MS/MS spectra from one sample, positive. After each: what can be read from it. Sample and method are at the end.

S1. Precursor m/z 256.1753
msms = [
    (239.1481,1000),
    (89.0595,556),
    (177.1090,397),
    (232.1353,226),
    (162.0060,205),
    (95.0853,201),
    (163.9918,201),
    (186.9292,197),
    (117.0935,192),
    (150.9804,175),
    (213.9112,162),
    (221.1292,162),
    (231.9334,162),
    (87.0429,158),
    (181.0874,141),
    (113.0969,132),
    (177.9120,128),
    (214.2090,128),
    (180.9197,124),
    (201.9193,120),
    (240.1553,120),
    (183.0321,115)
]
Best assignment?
Best ion formula, uncertain: C10H26NO6+. Much of the strong signal is not assigned to this ion. Retention 115 s.

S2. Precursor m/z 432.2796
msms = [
    (133.0848,1000,"C6H13O3+"),
    (415.2511,985,"C18H39O10+ (loss of NH3)"),
    (89.0584,900,"C4H9O2+"),
    (177.1120,522,"C8H17O4+"),
    (371.2316,206),
    (327.2000,142,"C14H31O8+"),
    (415.1373,92),
    (432.2747,91,"precursor"),
    (219.1285,85),
    (221.1397,85),
    (87.0447,64,"C4H7O2+"),
    (131.0742,63),
    (327.1661,63),
    (129.0761,60),
    (416.2686,60),
    (367.2502,59),
    (150.9387,55),
    (151.9359,47),
    (216.0655,45),
    (284.8612,44),
    (90.0575,43),
    (134.0778,40)
]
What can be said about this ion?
Tentatively Nonaethylene glycol, OCCOCCOCCOCCOCCOCCOCCOCCOCCO (C18H38O10, [M+NH4]+). This ion alone may not settle the call. (p = 0.56). Retention 132 s.

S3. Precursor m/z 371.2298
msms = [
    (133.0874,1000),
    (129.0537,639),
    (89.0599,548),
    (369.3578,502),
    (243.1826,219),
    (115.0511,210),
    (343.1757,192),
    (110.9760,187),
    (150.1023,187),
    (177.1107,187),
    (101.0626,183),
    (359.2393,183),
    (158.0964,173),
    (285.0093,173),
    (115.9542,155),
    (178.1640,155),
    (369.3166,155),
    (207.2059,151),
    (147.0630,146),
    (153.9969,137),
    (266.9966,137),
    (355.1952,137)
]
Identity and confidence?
Small ions: 150.1023 C8H12N3+, 129.0537 C6H9O3+. No confident formula. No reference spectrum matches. Retention 122 s.

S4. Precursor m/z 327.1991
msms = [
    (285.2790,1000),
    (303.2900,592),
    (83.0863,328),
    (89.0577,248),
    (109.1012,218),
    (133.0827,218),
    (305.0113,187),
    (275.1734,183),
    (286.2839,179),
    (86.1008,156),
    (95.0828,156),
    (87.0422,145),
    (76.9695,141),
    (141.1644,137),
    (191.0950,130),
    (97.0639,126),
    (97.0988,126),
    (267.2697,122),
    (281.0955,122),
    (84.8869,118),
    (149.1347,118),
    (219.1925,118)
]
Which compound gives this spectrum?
Small ions: 109.1012 C8H13+. No confident formula. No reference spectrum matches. Retention 100 s.

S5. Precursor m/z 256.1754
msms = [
    (239.1480,1000,"C10H23O6+ (loss of NH3)"),
    (133.0846,455,"C6H13O3+"),
    (89.0594,375,"C4H9O2+"),
    (177.1096,136),
    (134.0909,67),
    (240.1531,59),
    (223.9824,35),
    (101.0617,33),
    (126.0497,31),
    (142.0849,31),
    (86.0254,28),
    (195.1229,28),
    (205.1824,28),
    (175.0316,26),
    (131.0683,25),
    (201.1801,25),
    (116.9829,25),
    (155.0504,22),
    (219.1409,22),
    (85.1014,22),
    (90.0609,21),
    (103.0759,21)
]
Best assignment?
Likely pentaethylene glycol, OCCOCCOCCOCCOCCO or a close isomer (C10H22O6, [M+NH4]+). Likely class: Organooxygen compounds. (p = 0.72). Retention 130 s.
Candidates for C10H22O6 [M+NH4]+, with the chance of each: pentaethylene glycol, OCCOCCOCCOCCOCCO, p=44% | other, p=56%

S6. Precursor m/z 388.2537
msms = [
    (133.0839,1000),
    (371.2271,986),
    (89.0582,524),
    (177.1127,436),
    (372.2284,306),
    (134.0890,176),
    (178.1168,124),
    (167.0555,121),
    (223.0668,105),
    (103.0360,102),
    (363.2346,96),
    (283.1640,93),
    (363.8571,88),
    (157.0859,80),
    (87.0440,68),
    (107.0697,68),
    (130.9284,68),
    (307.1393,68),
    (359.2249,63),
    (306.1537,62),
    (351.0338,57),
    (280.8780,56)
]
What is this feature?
Best ion formula, uncertain: C16H38NO9+. Much of the strong signal is not assigned to this ion. Retention 132 s.

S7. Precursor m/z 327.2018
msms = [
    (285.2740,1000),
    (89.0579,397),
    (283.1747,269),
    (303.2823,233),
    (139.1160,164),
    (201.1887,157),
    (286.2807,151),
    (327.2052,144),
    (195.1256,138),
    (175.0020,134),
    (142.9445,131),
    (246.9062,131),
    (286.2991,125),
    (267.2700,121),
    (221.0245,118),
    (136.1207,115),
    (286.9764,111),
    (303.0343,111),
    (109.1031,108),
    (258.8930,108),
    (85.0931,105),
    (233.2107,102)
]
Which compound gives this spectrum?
Composition C14H31O8+; not identified further. This scan alone may not settle the call. Much of the strong signal is not assigned to this ion. Retention 123 s.

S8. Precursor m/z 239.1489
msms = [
    (89.0588,1000,"C4H9O2+"),
    (133.0856,585,"C6H13O3+"),
    (239.1491,338,"precursor"),
    (177.1141,178),
    (214.9264,144),
    (195.1236,117),
    (107.0692,109,"C4H11O3+"),
    (169.0335,98),
    (103.9857,96),
    (134.0861,96),
    (165.9903,82),
    (81.0679,69),
    (113.0211,69),
    (171.0574,40)
]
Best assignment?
Tentatively pentaethylene glycol, OCCOCCOCCOCCOCCO (C10H22O6, [M+H]+). (p = 0.52). Retention 127 s.
Candidates for C10H22O6 [M+H]+, with the chance of each: pentaethylene glycol, OCCOCCOCCOCCOCCO, p=52% | other, p=48%

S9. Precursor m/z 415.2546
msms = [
    (133.0852,1000,"C6H13O3+"),
    (89.0578,851),
    (177.1121,363,"C8H17O4+"),
    (415.2599,157),
    (107.0736,72),
    (221.1382,60,"C10H21O5+"),
    (178.1127,56),
    (371.2219,55),
    (240.1571,48),
    (327.1982,48),
    (371.1975,45),
    (134.0915,41),
    (117.0886,41),
    (359.2509,40),
    (87.0390,38),
    (284.9282,38),
    (331.2184,37),
    (216.1257,36),
    (233.1914,35),
    (391.2556,31),
    (127.9912,30),
    (140.0685,29)
]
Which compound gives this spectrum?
[M+H]+ of C18H38O10, probably Nonaethylene glycol, OCCOCCOCCOCCOCCOCCOCCOCCOCCO. Likely class: Organooxygen compounds. This scan alone may not settle the call. (p = 0.87). Retention 134 s.
Candidates for C18H38O10 [M+H]+, with the chance of each: Nonaethylene glycol, OCCOCCOCCOCCOCCOCCOCCOCCOCCO, p=87% | other, p=13%

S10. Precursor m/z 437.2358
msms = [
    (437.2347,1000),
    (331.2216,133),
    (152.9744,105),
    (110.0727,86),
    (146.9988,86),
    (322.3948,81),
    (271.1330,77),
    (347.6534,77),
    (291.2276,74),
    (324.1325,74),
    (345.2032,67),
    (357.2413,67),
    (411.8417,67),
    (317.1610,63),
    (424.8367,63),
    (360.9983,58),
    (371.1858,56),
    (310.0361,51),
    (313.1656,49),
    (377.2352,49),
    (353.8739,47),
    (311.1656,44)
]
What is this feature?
Composition C18H38NaO10+; not identified further. This ion alone may not settle the call. Retention 119 s.

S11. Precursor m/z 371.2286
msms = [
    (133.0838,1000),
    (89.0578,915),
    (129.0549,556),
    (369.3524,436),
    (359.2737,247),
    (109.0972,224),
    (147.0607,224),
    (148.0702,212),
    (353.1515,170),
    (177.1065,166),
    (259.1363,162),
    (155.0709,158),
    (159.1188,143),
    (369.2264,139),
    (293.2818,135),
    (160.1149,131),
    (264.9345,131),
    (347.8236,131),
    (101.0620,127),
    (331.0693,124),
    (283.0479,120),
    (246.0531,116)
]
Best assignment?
Best ion formula, uncertain: C16H35O9+. This scan alone may not settle the call. Much of the strong signal is not assigned to this ion. Retention 123 s.

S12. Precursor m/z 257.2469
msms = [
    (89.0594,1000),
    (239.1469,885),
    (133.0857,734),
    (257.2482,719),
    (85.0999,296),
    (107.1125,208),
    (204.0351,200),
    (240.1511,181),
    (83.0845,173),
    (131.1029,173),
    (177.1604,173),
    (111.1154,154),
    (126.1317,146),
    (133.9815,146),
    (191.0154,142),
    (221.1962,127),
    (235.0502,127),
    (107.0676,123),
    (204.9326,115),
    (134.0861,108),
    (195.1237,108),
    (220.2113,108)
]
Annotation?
Small ions: 89.0594 C4H9O2+. Often a marker: 89.0594 (polyethylene glycol unit); isomers are possible. No confident formula. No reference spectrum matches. Retention 117 s.

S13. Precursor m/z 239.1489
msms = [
    (89.0590,1000,"C4H9O2+"),
    (133.0857,511,"C6H13O3+"),
    (177.1123,86,"C8H17O4+ (loss of C2H6O2)"),
    (195.1210,77,"C8H19O5+ (loss of C2H4O)"),
    (137.1344,71),
    (87.0472,56),
    (178.9918,54),
    (107.0648,52),
    (90.0606,48),
    (214.9195,40),
    (87.0061,38),
    (197.9152,38),
    (219.9403,28)
]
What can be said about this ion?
C10H23O6+; most likely C10H22O6 as [M+H]+. No structure assigned. This scan alone may not settle the call. (p = 0.89). Retention 128 s.
Candidates for C10H22O6 [M+H]+, with the chance of each: pentaethylene glycol, OCCOCCOCCOCCOCCO, p=47% | other, p=53%

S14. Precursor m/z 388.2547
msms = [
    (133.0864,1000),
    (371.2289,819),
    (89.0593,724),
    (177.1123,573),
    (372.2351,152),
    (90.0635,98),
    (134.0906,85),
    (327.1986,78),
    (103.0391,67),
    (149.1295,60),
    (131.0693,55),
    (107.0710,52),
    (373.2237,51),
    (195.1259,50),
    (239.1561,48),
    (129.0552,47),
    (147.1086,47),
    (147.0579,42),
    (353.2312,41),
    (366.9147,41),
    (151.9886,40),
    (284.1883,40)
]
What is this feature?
Best ion formula, uncertain: C16H38NO9+. This scan alone may not settle the call. Retention 134 s.

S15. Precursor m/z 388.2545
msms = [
    (133.0849,1000,"C6H13O3+"),
    (177.1120,901,"C8H17O4+"),
    (371.2288,797),
    (89.0591,733,"C4H9O2+"),
    (327.2035,215),
    (372.2231,159),
    (221.1393,97),
    (371.1705,97),
    (123.1182,93),
    (373.2350,82),
    (283.1780,73),
    (121.0306,71),
    (148.9856,65),
    (87.0431,63,"C4H7O2+"),
    (123.0827,63),
    (283.0283,63),
    (283.2533,62),
    (91.0747,58,"C4H11O2+"),
    (145.1011,58,"C11H13+"),
    (253.1428,58),
    (284.1844,56,"C15H26NO4+"),
    (268.9527,54)
]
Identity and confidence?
[M+NH4]+ of C16H34O9, probably Octaethylene glycol, OCCOCCOCCOCCOCCOCCOCCOCCO. Likely class: Organooxygen compounds. (p = 0.87). Retention 133 s.
Candidates for C16H34O9 [M+NH4]+, with the chance of each: Octaethylene glycol, OCCOCCOCCOCCOCCOCCOCCOCCO, p=87% | other, p=13%

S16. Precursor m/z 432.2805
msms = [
    (89.0590,1000,"C4H9O2+"),
    (133.0854,990,"C6H13O3+"),
    (415.2520,920,"C18H39O10+ (loss of NH3)"),
    (177.1124,423,"C8H17O4+"),
    (416.2536,156),
    (178.1152,95),
    (327.1999,85,"C14H31O8+"),
    (283.1695,84),
    (371.2244,77),
    (221.1364,55),
    (99.0562,51),
    (134.0892,50),
    (245.0394,46),
    (372.2372,45),
    (132.0715,39),
    (405.2834,39),
    (107.0680,38),
    (307.9233,38),
    (391.8302,38),
    (316.7055,37),
    (373.2227,36),
    (223.1568,34)
]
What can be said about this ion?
[M+NH4]+ of C18H38O10, probably Nonaethylene glycol, OCCOCCOCCOCCOCCOCCOCCOCCOCCO. Likely class: Organooxygen compounds. (p = 0.84). Retention 133 s.
Candidates for C18H38O10 [M+NH4]+, with the chance of each: Nonaethylene glycol, OCCOCCOCCOCCOCCOCCOCCOCCOCCO, p=84% | other, p=16%

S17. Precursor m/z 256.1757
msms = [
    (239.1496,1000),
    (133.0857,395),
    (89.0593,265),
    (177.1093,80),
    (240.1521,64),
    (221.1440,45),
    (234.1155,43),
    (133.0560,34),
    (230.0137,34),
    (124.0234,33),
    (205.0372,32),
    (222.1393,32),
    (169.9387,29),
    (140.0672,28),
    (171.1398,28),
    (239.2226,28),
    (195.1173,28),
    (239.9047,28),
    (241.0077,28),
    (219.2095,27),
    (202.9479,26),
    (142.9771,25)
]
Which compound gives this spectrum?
Best ion formula, uncertain: C10H26NO6+. This ion alone may not settle the call. Retention 129 s.

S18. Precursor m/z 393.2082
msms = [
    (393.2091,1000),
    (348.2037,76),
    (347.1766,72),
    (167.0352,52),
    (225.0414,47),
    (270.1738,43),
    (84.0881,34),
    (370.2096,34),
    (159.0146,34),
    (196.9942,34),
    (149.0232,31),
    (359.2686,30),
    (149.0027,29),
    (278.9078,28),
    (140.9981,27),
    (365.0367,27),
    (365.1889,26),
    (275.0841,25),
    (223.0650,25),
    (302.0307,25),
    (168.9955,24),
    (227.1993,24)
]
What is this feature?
Best ion formula, uncertain: C16H34NaO9+. This ion alone may not settle the call. Retention 96 s.

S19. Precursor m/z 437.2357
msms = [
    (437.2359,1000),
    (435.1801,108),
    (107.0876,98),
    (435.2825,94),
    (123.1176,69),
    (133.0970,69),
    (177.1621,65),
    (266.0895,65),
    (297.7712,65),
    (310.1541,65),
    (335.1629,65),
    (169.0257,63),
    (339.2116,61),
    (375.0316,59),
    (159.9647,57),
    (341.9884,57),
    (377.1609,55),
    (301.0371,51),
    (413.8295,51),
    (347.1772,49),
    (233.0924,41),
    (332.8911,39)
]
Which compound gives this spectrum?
Composition C18H38NaO10+; not identified further. This ion alone may not settle the call. Retention 120 s.

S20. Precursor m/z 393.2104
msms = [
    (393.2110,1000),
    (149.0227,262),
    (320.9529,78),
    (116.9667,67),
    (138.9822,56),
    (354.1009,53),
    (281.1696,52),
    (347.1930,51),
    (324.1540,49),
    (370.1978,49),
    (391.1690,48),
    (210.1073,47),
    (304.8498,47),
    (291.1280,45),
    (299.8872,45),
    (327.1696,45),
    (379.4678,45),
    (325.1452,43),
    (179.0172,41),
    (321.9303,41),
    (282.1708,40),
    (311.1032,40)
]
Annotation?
No confident formula. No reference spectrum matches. Retention 98 s.

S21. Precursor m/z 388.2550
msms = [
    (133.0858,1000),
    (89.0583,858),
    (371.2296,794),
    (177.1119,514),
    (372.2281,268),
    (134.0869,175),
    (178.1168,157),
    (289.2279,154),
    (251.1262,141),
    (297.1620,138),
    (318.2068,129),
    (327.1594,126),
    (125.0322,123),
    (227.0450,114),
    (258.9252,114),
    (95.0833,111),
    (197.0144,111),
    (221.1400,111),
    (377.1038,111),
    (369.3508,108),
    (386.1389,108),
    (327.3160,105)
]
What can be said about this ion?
Best ion formula, uncertain: C17H34N5O5+. Retention 124 s.

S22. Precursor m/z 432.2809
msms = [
    (133.0854,1000,"C6H13O3+"),
    (415.2527,881,"C18H39O10+ (loss of NH3)"),
    (89.0595,567,"C4H9O2+"),
    (177.1121,386,"C8H17O4+"),
    (416.2582,167),
    (283.1803,125),
    (221.1370,123,"C10H21O5+"),
    (432.2818,91,"precursor"),
    (265.1621,55),
    (131.0673,44),
    (327.1902,42),
    (372.2281,41),
    (359.2240,38),
    (207.0607,36),
    (336.2060,33),
    (397.2578,33),
    (178.1159,32),
    (107.0688,31),
    (415.2031,31),
    (140.9807,29),
    (178.0808,29),
    (341.0802,28)
]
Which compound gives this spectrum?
[M+NH4]+ of C18H38O10, probably Nonaethylene glycol, OCCOCCOCCOCCOCCOCCOCCOCCOCCO. Likely class: Organooxygen compounds. (p = 0.83). Retention 134 s.
Candidates for C18H38O10 [M+NH4]+, with the chance of each: Nonaethylene glycol, OCCOCCOCCOCCOCCOCCOCCOCCOCCO, p=83% | other, p=17%

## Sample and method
Species: Homo sapiens
MS platform: maXis
Method: maXis QTOF LC-MS
Project: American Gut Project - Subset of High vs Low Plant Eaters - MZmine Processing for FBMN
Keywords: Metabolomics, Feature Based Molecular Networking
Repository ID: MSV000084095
